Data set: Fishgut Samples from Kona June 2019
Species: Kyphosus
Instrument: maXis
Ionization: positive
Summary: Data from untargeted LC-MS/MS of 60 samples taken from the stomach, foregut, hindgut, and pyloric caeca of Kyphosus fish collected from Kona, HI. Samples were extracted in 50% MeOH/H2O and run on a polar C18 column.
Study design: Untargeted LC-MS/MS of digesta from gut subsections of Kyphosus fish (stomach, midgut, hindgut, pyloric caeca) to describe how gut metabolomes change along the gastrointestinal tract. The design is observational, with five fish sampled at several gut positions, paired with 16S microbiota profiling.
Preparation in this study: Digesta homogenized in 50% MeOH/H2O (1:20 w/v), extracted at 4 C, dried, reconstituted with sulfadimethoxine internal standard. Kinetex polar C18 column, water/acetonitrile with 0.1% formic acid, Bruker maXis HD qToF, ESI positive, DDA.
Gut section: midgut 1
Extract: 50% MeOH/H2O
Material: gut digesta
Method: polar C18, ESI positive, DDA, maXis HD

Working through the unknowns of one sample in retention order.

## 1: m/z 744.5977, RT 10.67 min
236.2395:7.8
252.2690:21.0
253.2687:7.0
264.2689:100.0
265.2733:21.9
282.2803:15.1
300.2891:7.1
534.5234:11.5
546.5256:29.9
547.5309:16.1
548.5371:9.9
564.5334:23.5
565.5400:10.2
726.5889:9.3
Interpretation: A weak lead: HexCer 36:1;O3, C42H81NO9, [M+H]+. Estimated probability 0.60.
Peak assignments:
  726.5889 = C42H80NO8+
  546.5256 = C36H68NO2+
  534.5234 = C35H68NO2+
  282.2803 = C18H36NO+
  264.2689 = C18H34N+
  252.2690 = C17H34N+

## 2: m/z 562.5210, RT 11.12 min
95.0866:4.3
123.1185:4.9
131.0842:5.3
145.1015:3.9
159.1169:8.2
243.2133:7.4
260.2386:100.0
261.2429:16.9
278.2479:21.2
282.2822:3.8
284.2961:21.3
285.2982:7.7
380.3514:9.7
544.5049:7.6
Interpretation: A weak lead: Cer 36:3;O2, C36H67NO3, [M+H]+. Estimated probability 0.73.
Peak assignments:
  284.2961 = C18H38NO+
  278.2479 = C18H32NO+
  260.2386 = C18H30N+
  159.1169 = C12H15+
  95.0866 = C7H11+

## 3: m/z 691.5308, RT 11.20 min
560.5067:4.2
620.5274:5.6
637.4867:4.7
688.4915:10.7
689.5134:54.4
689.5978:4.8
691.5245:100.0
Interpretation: Reads as inorganic or metal-containing ion. Estimated probability 0.65.

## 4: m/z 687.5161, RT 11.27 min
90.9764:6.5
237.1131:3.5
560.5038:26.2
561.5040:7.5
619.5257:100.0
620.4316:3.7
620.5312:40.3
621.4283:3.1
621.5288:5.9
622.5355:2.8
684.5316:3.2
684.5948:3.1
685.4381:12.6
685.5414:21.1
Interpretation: Reads as inorganic or metal-containing ion. Estimated probability 0.80.

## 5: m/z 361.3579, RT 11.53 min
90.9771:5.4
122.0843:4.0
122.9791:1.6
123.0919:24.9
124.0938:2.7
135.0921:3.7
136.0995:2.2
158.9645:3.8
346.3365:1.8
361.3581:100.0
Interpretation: Likely formula C24H45N2 ([M]+, ion C24H45N2+). Estimated probability 0.87.
Peak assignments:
  361.3581 = C24H45N2+ (precursor)
  135.0921 = C8H11N2+
  123.0919 = C7H11N2+
  122.0843 = C7H10N2+•
Possible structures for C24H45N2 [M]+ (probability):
  20% CCCCCCCCCCCCCCCCC[n+]1ccc(N(C)C)cc1 (in silico)
  80% other

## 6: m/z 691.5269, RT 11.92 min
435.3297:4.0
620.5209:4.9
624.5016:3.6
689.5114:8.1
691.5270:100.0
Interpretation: Reads as inorganic or metal-containing ion. Estimated probability 0.65.

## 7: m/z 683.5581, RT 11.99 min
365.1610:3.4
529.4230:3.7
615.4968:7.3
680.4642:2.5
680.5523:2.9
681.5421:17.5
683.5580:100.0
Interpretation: Neutral losses: C5H8 to 615.4968. Formula candidates: C39H75N2O7+, score 0.56. Assuming C39H75N2O7+: fragment formulas: 615.4968 C34H67N2O7+, 529.4230 C29H57N2O6+. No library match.

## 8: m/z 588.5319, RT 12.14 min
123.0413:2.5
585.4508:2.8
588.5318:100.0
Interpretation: The ion is C36H71NNaO3+. Another ion of the same compound would help confirm this.

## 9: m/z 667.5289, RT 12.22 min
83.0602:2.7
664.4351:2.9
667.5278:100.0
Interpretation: Reads as inorganic or metal-containing ion. A better scan would help confirm this. Estimated probability 0.78.
